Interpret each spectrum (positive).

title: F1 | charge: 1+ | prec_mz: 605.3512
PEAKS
* 245.1379 39 C12H21O5+
* 227.1275 88 C12H19O4+
* 189.1120 92 C9H17O4+
* 173.1174 44 C9H17O3+
* 125.0962 100
* 123.0806 35
* 109.1015 50 C8H13+
* 107.0858 40 C8H11+
* 97.1016 59 C7H13+
* 95.0859 39 C7H11+
Result: Tentative composition C30H53O12+. Estimated probability 0.51. Retention time: 277 s.

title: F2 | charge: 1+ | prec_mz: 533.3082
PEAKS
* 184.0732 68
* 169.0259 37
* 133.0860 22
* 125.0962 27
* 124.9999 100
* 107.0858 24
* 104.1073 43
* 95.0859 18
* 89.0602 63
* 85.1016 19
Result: Low-mass fragments fit 107.0858 C8H11+, 104.1073 C5H14NO+, 95.0859 C7H11+, 89.0602 C4H9O2+, 85.1016 C6H13+. Retention time: 277 s.

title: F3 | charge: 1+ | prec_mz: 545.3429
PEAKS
* 545.3464 100 precursor
* 429.2615 34 C24H38NaO5+
* 273.2614 28
* 272.2582 26
* 125.0963 35
* 123.0806 37
* 107.0858 24 C8H11+
* 99.0445 17 C5H7O2+
* 95.0859 22 C7H11+
* 81.0704 17 C6H9+
Result: Tentative composition C30H50NaO7+. A better scan would help confirm this. Estimated probability 0.73. Retention time: 274 s.

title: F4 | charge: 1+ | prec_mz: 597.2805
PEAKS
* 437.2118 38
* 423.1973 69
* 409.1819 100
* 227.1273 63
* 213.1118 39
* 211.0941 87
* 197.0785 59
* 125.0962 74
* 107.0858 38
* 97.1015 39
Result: Low-mass fragments fit 107.0858 C8H11+, 97.1015 C7H13+. Retention time: 276 s.

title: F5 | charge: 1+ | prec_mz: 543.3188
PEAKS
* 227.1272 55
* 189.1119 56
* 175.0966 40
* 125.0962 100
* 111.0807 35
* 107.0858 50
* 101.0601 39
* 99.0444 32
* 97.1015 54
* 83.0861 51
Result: Candidate ion formulas, none certain: C27H48N2O7P+ (100% of fragment height). The first would be C27H47N2O7P as [M+H]+. Assuming C27H48N2O7P+: fragment formulas: 227.1272 C12H19O4+, 189.1119 C9H17O4+, 175.0966 C8H15O4+, 111.0807 C7H11O+, 107.0858 C8H11+, 101.0601 C5H9O2+, 99.0444 C5H7O2+, 97.1015 C7H13+, 83.0861 C6H11+. Retention time: 280 s.

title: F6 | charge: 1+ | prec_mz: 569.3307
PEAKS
* 569.3295 100 precursor
* 409.2192 17 C20H34NaO7+
* 381.2249 14 C19H34NaO6+
* 227.1271 10 C12H19O4+
* 211.0939 7 C9H16NaO4+
* 189.1143 7
* 183.1002 7 C8H16NaO3+
* 125.0962 20
* 107.0858 13 C8H11+
* 97.1016 10 C7H13+
Result: Likely formula C28H50O10 ([M+Na]+, ion C28H50NaO10+). Another ion of the same compound would help confirm this. Estimated probability 0.86. Retention time: 283 s.

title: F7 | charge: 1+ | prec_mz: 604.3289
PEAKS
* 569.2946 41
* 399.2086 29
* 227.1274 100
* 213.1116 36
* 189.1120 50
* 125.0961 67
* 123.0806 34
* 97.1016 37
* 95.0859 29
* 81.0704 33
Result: Losses from the precursor: H2O + NH3 to 569.2946. Low-mass fragments fit 97.1016 C7H13+, 95.0859 C7H11+, 81.0704 C6H9+. Retention time: 280 s.

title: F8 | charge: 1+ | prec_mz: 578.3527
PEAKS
* 525.3049 41 C28H45O9+ (2 H2O + NH3 lost)
* 373.2217 55 C19H33O7+
* 355.2110 47 C19H31O6+
* 227.1274 100 C12H19O4+
* 213.1119 49 C11H17O4+
* 189.1120 92 C9H17O4+
* 175.0964 51 C8H15O4+
* 125.0962 89
* 97.1015 53 C7H13+
* 83.0860 50 C6H11+
Result: Tentative composition C28H52NO11+. Retention time: 280 s.

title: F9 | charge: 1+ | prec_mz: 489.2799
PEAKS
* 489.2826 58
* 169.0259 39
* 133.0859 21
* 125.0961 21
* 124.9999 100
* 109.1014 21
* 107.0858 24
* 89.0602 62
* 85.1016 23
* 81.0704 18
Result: Candidate ion formulas, none certain: C26H42NaO7+ (100% of fragment height). Low-mass fragments fit 109.1014 C8H13+, 107.0858 C8H11+, 89.0602 C4H9O2+, 85.1016 C6H13+, 81.0704 C6H9+. Retention time: 274 s.

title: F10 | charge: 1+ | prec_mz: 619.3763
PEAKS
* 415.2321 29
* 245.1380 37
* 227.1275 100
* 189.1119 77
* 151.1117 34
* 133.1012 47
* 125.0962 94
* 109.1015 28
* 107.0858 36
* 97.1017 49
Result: Low-mass fragments fit 151.1117 C10H15O+, 109.1015 C8H13+, 107.0858 C8H11+, 97.1017 C7H13+. Retention time: 278 s.

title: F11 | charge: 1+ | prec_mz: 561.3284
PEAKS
* 355.2109 28 C19H31O6+
* 227.1274 100 C12H19O4+
* 213.1117 45 C11H17O4+
* 189.1120 71 C9H17O4+
* 175.0966 43 C8H15O4+
* 125.0962 88
* 111.0807 30 C7H11O+
* 107.0858 36 C8H11+
* 97.1016 53 C7H13+
* 83.0860 46 C6H11+
Result: Tentative composition C28H49O11+. Retention time: 283 s.

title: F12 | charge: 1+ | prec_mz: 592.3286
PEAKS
* 401.2164 23 C20H33O8+
* 387.2003 31 C19H31O8+
* 383.2058 19 C20H31O7+
* 227.1275 100 C12H19O4+
* 213.1119 46 C11H17O4+
* 189.1120 41 C9H17O4+
* 175.0965 21 C8H15O4+
* 125.0961 40
* 97.1016 24 C7H13+
* 83.0860 21 C6H11+
Result: Tentative composition C28H50NO12+. Retention time: 275 s.

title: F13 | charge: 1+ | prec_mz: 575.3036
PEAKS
* 401.2169 35 C20H33O8+
* 387.2002 29 C19H31O8+
* 227.1275 100 C12H19O4+
* 213.1119 85 C11H17O4+
* 189.1120 51 C9H17O4+
* 175.0964 50 C8H15O4+
* 125.0961 60
* 111.0807 30 C7H11O+
* 97.1015 36 C7H13+
* 83.0860 43 C6H11+
Result: Tentative composition C28H47O12+. Retention time: 275 s.

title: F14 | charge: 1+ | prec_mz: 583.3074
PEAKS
* 583.3080 100 precursor
* 423.1975 7
* 409.2188 9 C20H34NaO7+
* 395.2036 15 C19H32NaO7+
* 227.1273 9 C12H19O4+
* 211.0940 8 C9H16NaO4+
* 189.1120 5 C9H17O4+
* 125.0962 11
* 97.1016 6 C7H13+
* 83.0861 5 C6H11+
Result: Tentative composition C28H48NaO11+. Estimated probability 0.57. Retention time: 279 s.

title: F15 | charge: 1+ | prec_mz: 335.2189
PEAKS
* 335.2187 100 precursor
* 317.2147 4
* 294.2402 11
* 125.0962 5
* 123.0806 4
* 119.0859 3 C9H11+
* 107.0858 5 C8H11+
* 95.0858 5 C7H11+
* 93.0703 5 C7H9+
* 81.0704 4 C6H9+
Result: Likely formula C18H32O4 ([M+Na]+, ion C18H32NaO4+). A better scan would help confirm this. Estimated probability 0.74. Retention time: 273 s.

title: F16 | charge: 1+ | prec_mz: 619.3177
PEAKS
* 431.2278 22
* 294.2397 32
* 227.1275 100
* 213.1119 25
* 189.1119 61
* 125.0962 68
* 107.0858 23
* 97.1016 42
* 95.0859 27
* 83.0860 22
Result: Low-mass fragments fit 107.0858 C8H11+, 97.1016 C7H13+, 95.0859 C7H11+, 83.0860 C6H11+. Retention time: 273 s.

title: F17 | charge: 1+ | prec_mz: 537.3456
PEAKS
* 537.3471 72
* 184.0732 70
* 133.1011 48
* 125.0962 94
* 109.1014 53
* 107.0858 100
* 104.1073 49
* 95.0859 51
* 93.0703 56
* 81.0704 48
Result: Low-mass fragments fit 109.1014 C8H13+, 107.0858 C8H11+, 104.1073 C5H14NO+, 95.0859 C7H11+, 93.0703 C7H9+, 81.0704 C6H9+. Retention time: 282 s.

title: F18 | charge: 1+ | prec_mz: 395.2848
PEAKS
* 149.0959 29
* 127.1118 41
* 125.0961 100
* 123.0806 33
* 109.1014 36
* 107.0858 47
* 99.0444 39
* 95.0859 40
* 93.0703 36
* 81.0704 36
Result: Low-mass fragments fit 127.1118 C8H15O+, 109.1014 C8H13+, 107.0858 C8H11+, 99.0444 C5H7O2+, 95.0859 C7H11+, 93.0703 C7H9+, 81.0704 C6H9+. Retention time: 275 s.

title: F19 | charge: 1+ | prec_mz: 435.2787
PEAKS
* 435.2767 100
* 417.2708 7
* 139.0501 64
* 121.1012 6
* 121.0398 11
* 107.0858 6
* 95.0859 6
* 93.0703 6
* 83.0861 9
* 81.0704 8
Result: Candidate ion formulas, none certain: C23H39N4O2S+ (91% of fragment height). Low-mass fragments fit 139.0501 C6H7N2O2+, 107.0858 C8H11+, 95.0859 C7H11+, 93.0703 C7H9+, 83.0861 C6H11+, 81.0704 C6H9+. Retention time: 273 s.

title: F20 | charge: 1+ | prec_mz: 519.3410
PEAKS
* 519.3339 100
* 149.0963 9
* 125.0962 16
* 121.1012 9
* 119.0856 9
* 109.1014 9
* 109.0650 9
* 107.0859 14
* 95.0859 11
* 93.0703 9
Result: Candidate ion formulas, none certain: C29H47N2O6+ (100% of fragment height). Low-mass fragments fit 119.0856 C9H11+, 109.1014 C8H13+, 109.0650 C7H9O+, 107.0859 C8H11+, 95.0859 C7H11+, 93.0703 C7H9+. Retention time: 281 s.

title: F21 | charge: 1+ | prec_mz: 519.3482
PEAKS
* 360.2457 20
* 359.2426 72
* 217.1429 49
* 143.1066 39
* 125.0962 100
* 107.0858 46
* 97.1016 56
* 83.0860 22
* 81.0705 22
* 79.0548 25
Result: Low-mass fragments fit 143.1066 C8H15O2+, 107.0858 C8H11+, 97.1016 C7H13+, 83.0860 C6H11+, 81.0705 C6H9+, 79.0548 C6H7+. Retention time: 275 s.

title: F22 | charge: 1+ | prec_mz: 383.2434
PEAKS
* 383.2441 39 precursor
* 173.1174 23 C9H17O3+
* 155.1065 15 C9H15O2+
* 125.0963 15
* 119.0857 15 C9H11+
* 109.1014 100 C8H13+
* 107.0858 16 C8H11+
* 95.0859 30 C7H11+
* 93.0704 17 C7H9+
* 81.0704 21 C6H9+
Result: Tentative composition C21H35O6+. Estimated probability 0.73. Retention time: 282 s.

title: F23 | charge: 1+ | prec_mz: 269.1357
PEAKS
* 269.1356 100 precursor
* 251.2005 7
* 135.1167 6 C10H15+
* 121.1013 8
* 109.1015 9 C8H13+
* 107.0858 9 C8H11+
* 95.0859 12 C7H11+
* 93.0703 10 C7H9+
* 85.0653 7 C5H9O+
* 81.0704 15 C6H9+
Result: Tentative composition C12H22NaO5+. Estimated probability 0.56. Retention time: 276 s.

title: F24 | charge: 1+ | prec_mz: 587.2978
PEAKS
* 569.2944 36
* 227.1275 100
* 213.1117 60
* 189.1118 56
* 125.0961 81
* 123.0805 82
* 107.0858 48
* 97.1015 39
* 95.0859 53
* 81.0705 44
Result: Low-mass fragments fit 107.0858 C8H11+, 97.1015 C7H13+, 95.0859 C7H11+, 81.0705 C6H9+. Retention time: 278 s.

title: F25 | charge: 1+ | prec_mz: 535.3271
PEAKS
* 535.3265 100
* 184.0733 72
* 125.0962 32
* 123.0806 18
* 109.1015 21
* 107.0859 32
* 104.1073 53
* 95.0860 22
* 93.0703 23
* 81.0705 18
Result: Candidate ion formulas, none certain: C31H43N4O4+ (100% of fragment height). Low-mass fragments fit 109.1015 C8H13+, 107.0859 C8H11+, 104.1073 C5H14NO+, 95.0860 C7H11+, 93.0703 C7H9+, 81.0705 C6H9+. Retention time: 283 s.

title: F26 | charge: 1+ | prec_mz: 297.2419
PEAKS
* 133.0648 56 C9H9O+
* 121.1013 55
* 109.1015 46 C8H13+
* 107.0859 44 C8H11+
* 107.0495 100 C7H7O+
* 97.1015 44 C7H13+
* 95.0860 73 C7H11+
* 93.0703 44 C7H9+
* 83.0861 40 C6H11+
* 81.0704 72 C6H9+
Result: Ion formula C18H33O3+; adduct and structure open. A better scan would help confirm this. Estimated probability 0.96. Retention time: 284 s.

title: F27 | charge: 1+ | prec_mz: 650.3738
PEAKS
* 445.2436 34 C22H37O9+
* 427.2319 30 C22H35O8+
* 415.2321 28 C21H35O8+
* 397.2220 21 C21H33O7+
* 227.1276 100 C12H19O4+
* 189.1120 66 C9H17O4+
* 173.1175 20 C9H17O3+
* 125.0962 55
* 109.1015 23 C8H13+
* 97.1016 33 C7H13+
Result: Tentative composition C31H56NO13+. Retention time: 284 s.

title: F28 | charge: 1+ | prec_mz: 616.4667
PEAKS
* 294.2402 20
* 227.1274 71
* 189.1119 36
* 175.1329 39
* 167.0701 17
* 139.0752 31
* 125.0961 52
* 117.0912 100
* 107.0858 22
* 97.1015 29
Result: Candidate ion formulas, none certain: C36H62N3O5+ (92% of fragment height). Low-mass fragments fit 117.0912 C6H13O2+, 107.0858 C8H11+, 97.1015 C7H13+. Retention time: 272 s.

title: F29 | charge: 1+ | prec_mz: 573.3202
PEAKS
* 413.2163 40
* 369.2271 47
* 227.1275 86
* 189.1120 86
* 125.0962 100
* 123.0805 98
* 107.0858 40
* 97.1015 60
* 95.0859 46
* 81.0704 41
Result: Candidate ion formulas, none certain: C36H45O6+ (87% of fragment height); C28H49N2O8S+ (96% of fragment height). Assuming C36H45O6+: peaks explained: 369.2271 C20H33O6+, 227.1275 C12H19O4+, 189.1120 C9H17O4+, 107.0858 C8H11+, 97.1015 C7H13+, 95.0859 C7H11+, 81.0704 C6H9+. Retention time: 282 s.

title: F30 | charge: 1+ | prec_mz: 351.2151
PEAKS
* 351.2141 100 precursor
* 133.1013 10
* 121.1014 14
* 119.0857 11 C9H11+
* 111.0808 10 C7H11O+
* 109.1014 13 C8H13+
* 107.0858 17 C8H11+
* 95.0859 17 C7H11+
* 93.0703 19 C7H9+
* 81.0704 19 C6H9+
Result: Tentative composition C18H32NaO5+. Estimated probability 0.58. Retention time: 276 s.

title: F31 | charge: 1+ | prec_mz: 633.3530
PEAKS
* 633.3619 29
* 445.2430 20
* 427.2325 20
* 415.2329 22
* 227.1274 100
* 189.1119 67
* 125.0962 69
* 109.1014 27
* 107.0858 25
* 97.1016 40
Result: Low-mass fragments fit 109.1014 C8H13+, 107.0858 C8H11+, 97.1016 C7H13+. Retention time: 281 s.

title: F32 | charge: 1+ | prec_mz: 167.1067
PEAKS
* 167.1065 94 precursor
* 149.0959 19
* 111.0443 49 C6H7O2+ (C4H8 lost)
* 107.0858 23 C8H11+ (C2H4O2 lost)
* 102.9706 21
* 95.0495 22 C6H7O+ (C4H8O lost)
* 93.0703 24 C7H9+ (C3H6O2 lost)
* 84.9602 100
* 83.0497 50 C5H7O+ (C5H8O lost)
* 79.0547 18 C6H7+ (C4H8O2 lost)
Result: Likely formula C10H14O2 ([M+H]+, ion C10H15O2+). Estimated probability 0.86. Retention time: 281 s.

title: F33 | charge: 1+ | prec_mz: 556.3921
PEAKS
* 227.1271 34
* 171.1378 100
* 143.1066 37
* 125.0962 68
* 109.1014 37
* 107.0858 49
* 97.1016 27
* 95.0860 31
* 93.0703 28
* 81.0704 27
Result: Low-mass fragments fit 143.1066 C8H15O2+, 109.1014 C8H13+, 107.0858 C8H11+, 97.1016 C7H13+, 95.0860 C7H11+, 93.0703 C7H9+, 81.0704 C6H9+. Retention time: 278 s.

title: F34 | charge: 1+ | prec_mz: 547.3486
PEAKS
* 547.3522 26 precursor
* 387.2373 53 C20H35O7+
* 369.2267 27 C20H33O6+
* 245.1380 22 C12H21O5+
* 227.1274 25 C12H19O4+
* 189.1119 78 C9H17O4+
* 143.1065 22 C8H15O2+
* 125.0962 100
* 107.0858 23 C8H11+
* 97.1015 69 C7H13+
Result: Likely formula C28H50O10 ([M+H]+, ion C28H51O10+). Estimated probability 0.85. Retention time: 283 s.

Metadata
Source given for the study: environmental samples
Mass spectrometer: Q-Exactive
Preparation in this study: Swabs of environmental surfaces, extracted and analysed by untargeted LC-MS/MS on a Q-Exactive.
Material: environmental swab
Setting: human habitat
Study: MS Human Habitat Group 2
